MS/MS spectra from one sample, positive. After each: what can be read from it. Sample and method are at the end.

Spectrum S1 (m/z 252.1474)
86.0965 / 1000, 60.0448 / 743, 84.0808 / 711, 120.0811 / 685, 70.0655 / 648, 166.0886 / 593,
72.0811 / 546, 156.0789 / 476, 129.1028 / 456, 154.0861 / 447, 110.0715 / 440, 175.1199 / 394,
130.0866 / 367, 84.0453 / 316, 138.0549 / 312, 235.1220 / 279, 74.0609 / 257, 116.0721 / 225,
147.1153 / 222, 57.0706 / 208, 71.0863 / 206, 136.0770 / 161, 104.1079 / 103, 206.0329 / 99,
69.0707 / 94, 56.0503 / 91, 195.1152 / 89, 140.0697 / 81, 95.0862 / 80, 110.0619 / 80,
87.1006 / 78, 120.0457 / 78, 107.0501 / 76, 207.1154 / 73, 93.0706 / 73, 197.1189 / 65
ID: Neutral losses: NH3 to 235.1220. Fragments with one fitting formula: 120.0811 C8H10N+, 104.1079 C5H14NO+, 95.0862 C7H11+, 93.0706 C7H9+, 86.0965 C5H12N+, 84.0808 C5H10N+, 74.0609 C3H8NO+, 72.0811 C4H10N+, 71.0863 C5H11+, 70.0655 C4H8N+, 69.0707 C5H9+, 60.0448 C2H6NO+, 57.0706 C4H9+, 56.0503 C3H6N+. Commonly read as 120.0811 (phenylalanine immonium), 86.0965 (leucine or isoleucine immonium), 84.0808 (lysine or pipecolate immonium), though other structures fit. RT 71 s.

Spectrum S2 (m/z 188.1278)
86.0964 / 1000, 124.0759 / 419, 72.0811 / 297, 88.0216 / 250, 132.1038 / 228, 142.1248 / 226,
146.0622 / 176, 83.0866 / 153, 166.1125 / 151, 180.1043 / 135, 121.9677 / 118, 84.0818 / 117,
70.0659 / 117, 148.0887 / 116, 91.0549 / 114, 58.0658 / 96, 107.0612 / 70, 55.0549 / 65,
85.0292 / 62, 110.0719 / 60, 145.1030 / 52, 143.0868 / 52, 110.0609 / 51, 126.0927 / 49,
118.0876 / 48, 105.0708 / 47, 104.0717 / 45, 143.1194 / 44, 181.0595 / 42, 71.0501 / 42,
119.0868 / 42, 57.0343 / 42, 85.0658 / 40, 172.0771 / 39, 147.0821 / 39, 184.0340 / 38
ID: Likely formula C9H17NO3 ([M+H]+, ion C9H18NO3+). Class: Carboxylic acids and derivatives. (p = 0.80). RT 146 s.
Peaks:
126.0927: C7H12NO+ loss of C2H6O2
124.0759: C7H10NO+ loss of C2H8O2
118.0876: C5H12NO2+ loss of C4H6O
110.0609: C6H8NO+ loss of C3H10O2
105.0708: C8H9+ loss of CH9NO3
104.0717: C4H10NO2+ loss of C5H8O
91.0549: C7H7+ loss of C2H11NO3
86.0964: C5H12N+ loss of C4H6O3
85.0292: C4H5O2+ loss of C5H13NO
84.0818: C5H10N+ loss of C4H8O3
83.0866: C6H11+ loss of C3H7NO3
72.0811: C4H10N+ loss of C5H8O3
71.0501: C4H7O+ loss of C5H11NO2
70.0659: C4H8N+ loss of C5H10O3
58.0658: C3H8N+ loss of C6H10O3
57.0343: C3H5O+ loss of C6H13NO2
55.0549: C4H7+ loss of C5H11NO3

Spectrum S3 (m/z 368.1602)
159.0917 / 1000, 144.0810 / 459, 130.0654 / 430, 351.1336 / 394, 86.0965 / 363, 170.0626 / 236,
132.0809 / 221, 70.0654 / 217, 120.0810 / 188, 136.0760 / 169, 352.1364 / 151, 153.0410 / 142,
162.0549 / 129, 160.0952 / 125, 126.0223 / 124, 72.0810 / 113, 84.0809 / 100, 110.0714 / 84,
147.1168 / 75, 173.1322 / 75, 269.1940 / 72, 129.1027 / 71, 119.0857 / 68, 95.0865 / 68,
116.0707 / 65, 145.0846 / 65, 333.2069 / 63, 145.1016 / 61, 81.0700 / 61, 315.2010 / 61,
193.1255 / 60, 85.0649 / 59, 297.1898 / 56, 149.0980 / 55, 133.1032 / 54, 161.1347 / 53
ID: Likely Tryptophyltyrosine, NC(Cc1c[nH]c2ccccc12)C(=O)NC(Cc1ccc(O)cc1)C(=O)O or a close isomer (C20H21N3O4, [M+H]+). Class: Carboxylic acids and derivatives. (p = 0.70). RT 153 s.
Chance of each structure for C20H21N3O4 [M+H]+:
Tryptophyltyrosine, NC(Cc1c[nH]c2ccccc12)C(=O)NC(Cc1ccc(O)cc1)C(=O)O: 0.70
other: 0.30
Peaks:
351.1336: C20H19N2O4+ loss of NH3
173.1322: C13H17+ loss of C7H5N3O4
162.0549: C9H8NO2+
159.0917: C10H11N2+
147.1168: C11H15+
145.1016: C11H13+
144.0810: C10H10N+
136.0760: C8H10NO+
132.0809: C9H10N+
130.0654: C9H8N+
129.1027: C6H13N2O+
120.0810: C8H10N+
119.0857: C9H11+
116.0707: C5H10NO2+
110.0714: C5H8N3+
95.0865: C7H11+
86.0965: C5H12N+
85.0649: C5H9O+
84.0809: C5H10N+
81.0700: C6H9+
72.0810: C4H10N+
70.0654: C4H8N+

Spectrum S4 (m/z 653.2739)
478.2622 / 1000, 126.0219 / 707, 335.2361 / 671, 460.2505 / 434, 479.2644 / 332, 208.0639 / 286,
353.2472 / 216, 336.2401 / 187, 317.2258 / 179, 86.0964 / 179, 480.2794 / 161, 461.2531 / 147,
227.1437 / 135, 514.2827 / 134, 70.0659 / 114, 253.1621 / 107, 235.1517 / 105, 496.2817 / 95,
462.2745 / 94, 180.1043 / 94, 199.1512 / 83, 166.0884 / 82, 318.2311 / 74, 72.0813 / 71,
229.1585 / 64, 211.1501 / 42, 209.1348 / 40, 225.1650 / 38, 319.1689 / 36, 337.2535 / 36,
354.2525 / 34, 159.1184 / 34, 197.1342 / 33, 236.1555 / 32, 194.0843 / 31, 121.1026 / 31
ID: Fragments with one fitting formula: 86.0964 C5H12N+, 72.0813 C4H10N+, 70.0659 C4H8N+. Commonly read as 86.0964 (leucine or isoleucine immonium), though other structures fit. RT 183 s.

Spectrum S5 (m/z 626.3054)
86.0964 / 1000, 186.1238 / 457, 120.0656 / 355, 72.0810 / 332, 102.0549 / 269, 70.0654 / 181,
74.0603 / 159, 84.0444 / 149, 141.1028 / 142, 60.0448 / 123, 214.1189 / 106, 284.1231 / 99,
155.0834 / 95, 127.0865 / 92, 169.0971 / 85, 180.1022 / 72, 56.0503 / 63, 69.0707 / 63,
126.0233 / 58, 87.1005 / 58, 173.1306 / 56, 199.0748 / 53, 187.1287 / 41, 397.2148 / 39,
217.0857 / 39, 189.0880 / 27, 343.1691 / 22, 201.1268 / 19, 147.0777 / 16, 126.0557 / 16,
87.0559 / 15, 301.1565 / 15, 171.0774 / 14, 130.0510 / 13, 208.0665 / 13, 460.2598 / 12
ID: Fragments with one fitting formula: 120.0656 C4H10NO3+, 102.0549 C4H8NO2+, 86.0964 C5H12N+, 84.0444 C4H6NO+, 74.0603 C3H8NO+, 72.0810 C4H10N+, 70.0654 C4H8N+, 69.0707 C5H9+, 60.0448 C2H6NO+, 56.0503 C3H6N+. Commonly read as 70.0654 (proline immonium), though other structures fit. RT 185 s.

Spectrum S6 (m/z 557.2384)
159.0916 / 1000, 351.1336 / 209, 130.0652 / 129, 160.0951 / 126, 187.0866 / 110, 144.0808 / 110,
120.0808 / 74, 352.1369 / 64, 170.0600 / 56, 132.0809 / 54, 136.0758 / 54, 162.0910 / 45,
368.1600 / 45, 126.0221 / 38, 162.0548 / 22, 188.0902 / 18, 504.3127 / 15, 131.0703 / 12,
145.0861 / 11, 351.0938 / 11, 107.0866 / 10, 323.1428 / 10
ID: Likely formula C31H32N4O6 ([M+H]+, ion C31H33N4O6+). (p = 0.77). RT 227 s.
Peaks:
368.1600: C20H22N3O4+ loss of C11H11NO2
351.1336: C20H19N2O4+
187.0866: C11H11N2O+
170.0600: C11H8NO+
162.0910: C10H12NO+
159.0916: C10H11N2+
144.0808: C10H10N+
136.0758: C8H10NO+
132.0809: C9H10N+
130.0652: C9H8N+
120.0808: C8H10N+

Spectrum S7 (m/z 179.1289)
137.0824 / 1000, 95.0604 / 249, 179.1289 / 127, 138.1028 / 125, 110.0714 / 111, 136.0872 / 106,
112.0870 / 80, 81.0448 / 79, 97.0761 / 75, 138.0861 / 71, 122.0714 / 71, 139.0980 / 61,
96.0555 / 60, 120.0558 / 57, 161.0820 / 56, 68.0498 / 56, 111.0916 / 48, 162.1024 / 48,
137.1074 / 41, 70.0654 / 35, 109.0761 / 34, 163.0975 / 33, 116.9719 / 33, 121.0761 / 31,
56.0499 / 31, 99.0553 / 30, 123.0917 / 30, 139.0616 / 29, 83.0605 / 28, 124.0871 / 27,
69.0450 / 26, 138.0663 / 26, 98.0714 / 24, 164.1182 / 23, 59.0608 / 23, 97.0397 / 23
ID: Likely formula C9H14N4 ([M+H]+, ion C9H15N4+). (p = 0.71). RT 438 s.
Peaks:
179.1289: precursor
162.1024: C9H12N3+ loss of NH3
139.0980: C6H11N4+ loss of C3H4
138.1028: C7H12N3+ loss of C2H3N
137.1074: C8H13N2+ loss of CH2N2
137.0824: C6H9N4+ loss of C3H6
136.0872: C7H10N3+ loss of C2H5N
122.0714: C6H8N3+ loss of C3H7N
120.0558: C6H6N3+ loss of C3H9N
112.0870: C5H10N3+ loss of C4H5N
111.0916: C6H11N2+ loss of C3H4N2
110.0714: C5H8N3+ loss of C4H7N
97.0761: C5H9N2+ loss of C4H6N2
96.0555: C4H6N3+ loss of C5H9N
95.0604: C5H7N2+ loss of C4H8N2
81.0448: C4H5N2+ loss of C5H10N2
68.0498: C4H6N+ loss of C5H9N3

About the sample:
Organism: Mus musculus
Instrument: Q-Exactive
Preparation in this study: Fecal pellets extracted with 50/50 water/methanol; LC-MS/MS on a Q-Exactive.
Cage: 4
Treatment: room air control
Time: collection 9
Material: feces
Medium: high-fat diet
Dose: 8 weeks
Setting: On counter
Latitude and longitude as deposited: 32.84 N, 117.26 W
Extract: 50/50 water/methanol
Genotype: LDLR knockout
Study: Mouse Fecal Metabolites
Tags: Mouse, Fecal, Feces
Repository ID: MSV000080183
